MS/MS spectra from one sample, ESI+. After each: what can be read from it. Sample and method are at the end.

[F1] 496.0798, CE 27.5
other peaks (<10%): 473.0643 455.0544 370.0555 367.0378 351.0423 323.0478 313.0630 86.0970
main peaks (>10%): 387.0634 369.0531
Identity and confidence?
Unknown.

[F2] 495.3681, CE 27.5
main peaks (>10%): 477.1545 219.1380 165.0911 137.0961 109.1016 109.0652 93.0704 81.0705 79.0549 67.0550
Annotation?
Fragments: 165.0911 C10H13O2+, 81.0705 C6H9+. Likely formula C29H50O6 ([M+H]+, ion C29H51O6+).

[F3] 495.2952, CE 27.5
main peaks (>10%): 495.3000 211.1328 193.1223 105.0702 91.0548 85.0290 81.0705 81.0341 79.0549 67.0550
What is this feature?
By mass alone: 105.0702 C8H9+, 91.0548 C7H7+, 85.0290 C4H5O2+.

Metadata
Organism listed for the study: Vachellia farnesiana
MS platform: Q Exactive
Data set: Reference metabolome of Vachellia farnesiana, several tissues, redundant spectra removed
